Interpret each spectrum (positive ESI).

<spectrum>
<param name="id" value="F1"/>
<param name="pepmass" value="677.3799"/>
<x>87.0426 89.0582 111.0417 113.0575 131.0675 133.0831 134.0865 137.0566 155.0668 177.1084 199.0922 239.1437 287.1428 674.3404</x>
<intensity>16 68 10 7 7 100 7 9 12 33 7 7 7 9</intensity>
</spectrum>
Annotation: Low-mass fragments fit 89.0582 C4H9O2+, 87.0426 C4H7O2+. Possible markers: 89.0582 (polyethylene glycol unit). tR 269 s.

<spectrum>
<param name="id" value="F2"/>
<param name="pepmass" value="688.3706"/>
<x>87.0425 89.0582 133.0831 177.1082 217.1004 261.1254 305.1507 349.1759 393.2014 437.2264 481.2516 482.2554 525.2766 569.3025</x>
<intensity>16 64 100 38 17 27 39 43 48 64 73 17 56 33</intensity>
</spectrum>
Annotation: Low-mass fragments fit 89.0582 C4H9O2+, 87.0425 C4H7O2+. Possible markers: 89.0582 (polyethylene glycol unit). tR 269 s.

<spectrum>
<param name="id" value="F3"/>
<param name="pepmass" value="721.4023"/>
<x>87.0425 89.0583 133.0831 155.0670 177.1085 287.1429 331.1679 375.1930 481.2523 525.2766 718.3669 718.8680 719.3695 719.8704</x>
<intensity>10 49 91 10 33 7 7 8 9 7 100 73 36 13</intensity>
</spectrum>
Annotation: Low-mass fragments fit 89.0583 C4H9O2+, 87.0425 C4H7O2+. Possible markers: 89.0583 (polyethylene glycol unit). tR 270 s.

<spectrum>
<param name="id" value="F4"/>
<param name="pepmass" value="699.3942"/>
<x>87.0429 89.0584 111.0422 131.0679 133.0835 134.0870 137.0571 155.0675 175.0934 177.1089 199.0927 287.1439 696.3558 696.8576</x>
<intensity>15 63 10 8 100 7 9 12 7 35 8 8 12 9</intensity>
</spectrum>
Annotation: Low-mass fragments fit 89.0584 C4H9O2+, 87.0429 C4H7O2+. Possible markers: 89.0584 (polyethylene glycol unit). tR 270 s.

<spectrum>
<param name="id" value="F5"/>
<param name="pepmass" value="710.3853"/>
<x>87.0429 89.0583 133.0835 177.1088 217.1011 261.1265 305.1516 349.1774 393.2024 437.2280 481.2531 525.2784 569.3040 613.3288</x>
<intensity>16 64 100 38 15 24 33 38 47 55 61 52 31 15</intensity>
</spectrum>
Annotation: Low-mass fragments fit 89.0583 C4H9O2+, 87.0429 C4H7O2+. Possible markers: 89.0583 (polyethylene glycol unit). tR 271 s.

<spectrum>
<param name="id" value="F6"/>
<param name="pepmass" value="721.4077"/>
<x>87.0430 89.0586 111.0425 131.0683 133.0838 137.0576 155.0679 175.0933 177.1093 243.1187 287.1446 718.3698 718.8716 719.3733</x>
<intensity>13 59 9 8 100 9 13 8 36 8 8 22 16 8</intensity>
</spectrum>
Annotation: Low-mass fragments fit 89.0586 C4H9O2+, 87.0430 C4H7O2+. Possible markers: 89.0586 (polyethylene glycol unit). tR 272 s.

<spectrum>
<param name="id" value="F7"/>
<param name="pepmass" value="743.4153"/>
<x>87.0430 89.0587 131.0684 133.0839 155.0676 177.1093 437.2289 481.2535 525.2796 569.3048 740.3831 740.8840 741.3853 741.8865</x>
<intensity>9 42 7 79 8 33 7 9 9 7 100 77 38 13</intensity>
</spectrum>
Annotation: Low-mass fragments fit 89.0587 C4H9O2+, 87.0430 C4H7O2+. Possible markers: 89.0587 (polyethylene glycol unit). tR 272 s.

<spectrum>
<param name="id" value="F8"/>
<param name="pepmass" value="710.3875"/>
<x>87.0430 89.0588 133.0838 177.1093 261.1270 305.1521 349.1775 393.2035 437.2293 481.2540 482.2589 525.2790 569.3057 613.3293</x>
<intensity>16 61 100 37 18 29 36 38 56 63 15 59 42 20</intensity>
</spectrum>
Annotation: Low-mass fragments fit 89.0588 C4H9O2+, 87.0430 C4H7O2+. Possible markers: 89.0588 (polyethylene glycol unit). tR 272 s.

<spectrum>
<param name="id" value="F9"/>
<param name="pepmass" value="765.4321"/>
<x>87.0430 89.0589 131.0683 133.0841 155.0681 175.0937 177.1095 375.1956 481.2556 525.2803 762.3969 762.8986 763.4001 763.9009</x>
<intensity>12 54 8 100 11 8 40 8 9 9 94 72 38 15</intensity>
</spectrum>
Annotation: Low-mass fragments fit 89.0589 C4H9O2+, 87.0430 C4H7O2+. Possible markers: 89.0589 (polyethylene glycol unit). tR 274 s.

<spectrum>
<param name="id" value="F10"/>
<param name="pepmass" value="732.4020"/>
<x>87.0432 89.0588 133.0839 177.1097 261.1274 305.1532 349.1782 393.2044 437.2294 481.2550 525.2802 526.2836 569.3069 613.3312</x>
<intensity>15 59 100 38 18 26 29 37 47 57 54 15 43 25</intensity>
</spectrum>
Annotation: Low-mass fragments fit 89.0588 C4H9O2+, 87.0432 C4H7O2+. Possible markers: 89.0588 (polyethylene glycol unit). tR 274 s.

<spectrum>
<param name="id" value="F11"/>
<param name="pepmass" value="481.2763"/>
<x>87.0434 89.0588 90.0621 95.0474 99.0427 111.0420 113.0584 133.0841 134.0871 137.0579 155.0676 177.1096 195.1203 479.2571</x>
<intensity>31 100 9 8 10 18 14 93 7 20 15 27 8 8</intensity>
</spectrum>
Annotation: Ion formula probably C26H41O8+. This scan alone may not settle the call. Much of the strong signal is not assigned to this ion. tR 274 s.

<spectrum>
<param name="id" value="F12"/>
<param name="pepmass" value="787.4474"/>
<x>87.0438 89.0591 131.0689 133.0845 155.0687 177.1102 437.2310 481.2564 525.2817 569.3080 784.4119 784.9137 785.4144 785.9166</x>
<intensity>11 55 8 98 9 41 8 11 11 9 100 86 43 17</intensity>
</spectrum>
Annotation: Low-mass fragments fit 89.0591 C4H9O2+, 87.0438 C4H7O2+. Possible markers: 89.0591 (polyethylene glycol unit). tR 276 s.

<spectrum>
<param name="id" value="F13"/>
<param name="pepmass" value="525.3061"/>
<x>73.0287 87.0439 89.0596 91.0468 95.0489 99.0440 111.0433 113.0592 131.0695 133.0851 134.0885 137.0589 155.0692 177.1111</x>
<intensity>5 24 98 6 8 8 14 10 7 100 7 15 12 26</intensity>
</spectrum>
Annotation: Low-mass fragments fit 89.0596 C4H9O2+, 87.0439 C4H7O2+, 73.0287 C3H5O2+. Possible markers: 89.0596 (polyethylene glycol unit). Candidate ion formulas, none certain: C28H45O9+ 0.24. tR 278 s.

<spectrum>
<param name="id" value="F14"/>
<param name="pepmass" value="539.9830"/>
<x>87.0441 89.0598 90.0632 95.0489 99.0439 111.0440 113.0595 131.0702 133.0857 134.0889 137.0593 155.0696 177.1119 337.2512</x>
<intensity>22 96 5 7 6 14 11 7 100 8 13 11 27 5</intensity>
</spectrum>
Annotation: Low-mass fragments fit 89.0598 C4H9O2+, 87.0441 C4H7O2+. Possible markers: 89.0598 (polyethylene glycol unit). tR 280 s.

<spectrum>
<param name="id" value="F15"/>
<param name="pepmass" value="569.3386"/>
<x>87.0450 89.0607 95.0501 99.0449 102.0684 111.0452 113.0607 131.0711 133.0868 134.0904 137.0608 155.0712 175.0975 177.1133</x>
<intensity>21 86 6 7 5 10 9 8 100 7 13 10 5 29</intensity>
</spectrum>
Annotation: Low-mass fragments fit 89.0607 C4H9O2+, 87.0450 C4H7O2+. Possible markers: 89.0607 (polyethylene glycol unit). tR 282 s.

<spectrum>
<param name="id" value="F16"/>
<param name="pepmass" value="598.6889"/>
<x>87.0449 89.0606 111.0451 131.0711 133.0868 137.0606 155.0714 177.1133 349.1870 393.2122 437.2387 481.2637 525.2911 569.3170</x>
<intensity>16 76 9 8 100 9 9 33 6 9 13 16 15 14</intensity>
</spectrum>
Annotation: Low-mass fragments fit 89.0606 C4H9O2+, 87.0449 C4H7O2+. Possible markers: 89.0606 (polyethylene glycol unit). tR 283 s.

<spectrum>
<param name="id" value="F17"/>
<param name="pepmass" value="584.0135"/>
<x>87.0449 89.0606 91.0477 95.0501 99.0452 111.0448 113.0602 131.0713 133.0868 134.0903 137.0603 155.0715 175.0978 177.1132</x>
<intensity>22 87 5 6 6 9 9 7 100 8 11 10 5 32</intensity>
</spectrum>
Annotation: Low-mass fragments fit 89.0606 C4H9O2+, 87.0449 C4H7O2+. Possible markers: 89.0606 (polyethylene glycol unit). tR 284 s.

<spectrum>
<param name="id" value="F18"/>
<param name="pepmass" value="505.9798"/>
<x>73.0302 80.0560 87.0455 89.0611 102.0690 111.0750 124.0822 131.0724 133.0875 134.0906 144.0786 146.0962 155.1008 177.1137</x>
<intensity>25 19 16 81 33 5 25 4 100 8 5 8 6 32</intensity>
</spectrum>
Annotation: Low-mass fragments fit 89.0611 C4H9O2+, 87.0455 C4H7O2+, 73.0302 C3H5O2+. Possible markers: 89.0611 (polyethylene glycol unit). tR 292 s.

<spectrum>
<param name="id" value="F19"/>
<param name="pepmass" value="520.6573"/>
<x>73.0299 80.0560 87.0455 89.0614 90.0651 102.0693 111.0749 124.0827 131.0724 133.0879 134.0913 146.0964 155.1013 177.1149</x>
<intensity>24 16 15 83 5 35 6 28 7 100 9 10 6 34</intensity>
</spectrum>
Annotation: Low-mass fragments fit 89.0614 C4H9O2+, 87.0455 C4H7O2+, 73.0299 C3H5O2+. Possible markers: 89.0614 (polyethylene glycol unit). tR 294 s.

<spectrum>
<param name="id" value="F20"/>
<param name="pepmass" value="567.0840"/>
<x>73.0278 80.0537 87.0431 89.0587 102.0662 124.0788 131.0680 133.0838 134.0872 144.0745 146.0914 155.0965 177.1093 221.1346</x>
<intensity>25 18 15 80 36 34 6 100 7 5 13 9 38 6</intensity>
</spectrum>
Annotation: Low-mass fragments fit 89.0587 C4H9O2+, 87.0431 C4H7O2+, 73.0278 C3H5O2+. Possible markers: 89.0587 (polyethylene glycol unit). tR 310 s.

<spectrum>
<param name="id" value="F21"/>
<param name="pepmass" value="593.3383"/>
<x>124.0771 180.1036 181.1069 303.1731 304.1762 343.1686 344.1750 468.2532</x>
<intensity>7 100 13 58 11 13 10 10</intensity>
<annotation>"C7H10NO+" "C10H14NO2+" "" "" "" "" "C22H22N3O+" ""</annotation>
</spectrum>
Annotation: [M+H]+ of C33H44N4O6; best candidate, uncertain: Urobilinogen, CCC1=C(C)C(Cc2[nH]c(Cc3[nH]c(CC4NC(=O)C(C)=C4CC)c(C)c3CCC(=O)O)c(CCC(=O)O)c2C)NC1=O. Likely class: Tetrapyrroles and derivatives. tR 351 s.
Structure candidates for C33H44N4O6 [M+H]+, most likely first: Urobilinogen, CCC1=C(C)C(Cc2[nH]c(Cc3[nH]c(CC4NC(=O)C(C)=C4CC)c(C)c3CCC(=O)O)c(CCC(=O)O)c2C)NC1=O (65%) | CCC1=C(C)C(Cc2[nH]c(Cc3[nH]c(CC4NC(=O)C(CC)=C4C)c(C)c3CCC(=O)O)c(CCC(=O)O)c2C)NC1=O (6%) | none of these (29%)

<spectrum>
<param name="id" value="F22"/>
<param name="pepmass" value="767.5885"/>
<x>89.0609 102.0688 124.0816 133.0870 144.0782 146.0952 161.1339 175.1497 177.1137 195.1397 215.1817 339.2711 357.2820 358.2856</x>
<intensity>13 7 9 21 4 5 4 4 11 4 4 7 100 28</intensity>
<annotation>"" "" "" "" "" "" "C12H17+" "C13H19+" "" "C12H19O2+" "C16H23+" "C24H35O+" "C24H37O2+" ""</annotation>
</spectrum>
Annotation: Ion formula probably C48H79O7+. Another ion of the same compound would help confirm this. tR 352 s.

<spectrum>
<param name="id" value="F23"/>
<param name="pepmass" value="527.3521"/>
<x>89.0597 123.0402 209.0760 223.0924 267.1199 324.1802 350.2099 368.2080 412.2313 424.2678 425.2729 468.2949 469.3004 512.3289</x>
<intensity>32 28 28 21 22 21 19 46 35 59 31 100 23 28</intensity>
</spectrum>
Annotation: Low-mass fragments fit 89.0597 C4H9O2+. Possible markers: 89.0597 (polyethylene glycol unit). tR 364 s.

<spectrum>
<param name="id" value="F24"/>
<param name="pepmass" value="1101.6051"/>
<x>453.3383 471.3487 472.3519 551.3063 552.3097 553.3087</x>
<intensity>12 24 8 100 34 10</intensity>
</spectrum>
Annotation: Ion formula probably C60H93O14S2+. Another ion of the same compound would help confirm this. Much of the strong signal is not assigned to this ion. tR 370 s.

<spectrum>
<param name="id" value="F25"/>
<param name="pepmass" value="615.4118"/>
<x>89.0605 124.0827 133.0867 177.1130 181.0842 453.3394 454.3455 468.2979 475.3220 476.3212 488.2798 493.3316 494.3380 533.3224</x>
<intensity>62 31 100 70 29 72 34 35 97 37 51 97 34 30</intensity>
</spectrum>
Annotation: Low-mass fragments fit 89.0605 C4H9O2+. Possible markers: 89.0605 (polyethylene glycol unit). tR 371 s.

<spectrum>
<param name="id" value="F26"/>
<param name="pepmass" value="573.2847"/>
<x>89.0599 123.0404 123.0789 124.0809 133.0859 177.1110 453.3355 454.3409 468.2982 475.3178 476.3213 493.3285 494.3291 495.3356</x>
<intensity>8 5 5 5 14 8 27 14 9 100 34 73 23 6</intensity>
<annotation>"" "C5H8NaO2+" "" "" "" "" "C28H46NaO3+" "" "" "C30H44NaO3+" "" "C30H46NaO4+" "" ""</annotation>
</spectrum>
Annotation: Likely formula C30H46O7S ([M+Na]+, ion C30H46NaO7S+). tR 373 s.

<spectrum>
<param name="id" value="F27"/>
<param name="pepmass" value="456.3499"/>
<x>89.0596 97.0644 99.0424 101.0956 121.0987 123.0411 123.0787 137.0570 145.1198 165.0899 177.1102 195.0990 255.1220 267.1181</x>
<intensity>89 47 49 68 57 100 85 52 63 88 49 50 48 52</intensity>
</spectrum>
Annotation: Low-mass fragments fit 89.0596 C4H9O2+. Possible markers: 89.0596 (polyethylene glycol unit). tR 379 s.

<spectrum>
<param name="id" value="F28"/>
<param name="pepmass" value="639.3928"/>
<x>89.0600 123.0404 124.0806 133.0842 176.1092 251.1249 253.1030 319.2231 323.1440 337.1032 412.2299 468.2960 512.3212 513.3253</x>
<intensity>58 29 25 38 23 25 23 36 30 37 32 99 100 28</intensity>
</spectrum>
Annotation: Low-mass fragments fit 89.0600 C4H9O2+. Possible markers: 89.0600 (polyethylene glycol unit). tR 390 s.

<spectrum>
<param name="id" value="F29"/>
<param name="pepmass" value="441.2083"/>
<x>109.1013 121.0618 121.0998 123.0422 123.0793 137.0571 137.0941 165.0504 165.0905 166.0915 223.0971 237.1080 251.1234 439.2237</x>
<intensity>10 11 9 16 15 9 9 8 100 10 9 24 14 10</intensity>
<annotation>"C8H13+" "C6H10NaO+" "" "C5H8NaO2+" "" "C6H10NaO2+" "C7H14NaO+" "" "" "" "C12H15O4+" "C11H18NaO4+" "C12H20NaO4+" ""</annotation>
</spectrum>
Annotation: Ion formula probably C20H34NaO9+. This spectrum alone may not be enough to confirm it. tR 407 s.

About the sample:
Organism: Homo sapiens
MS platform: maXis
Method: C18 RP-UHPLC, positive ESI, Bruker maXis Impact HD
Material: feces (swab extract)
Extract: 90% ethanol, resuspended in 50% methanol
Dataset: feeding study
MassIVE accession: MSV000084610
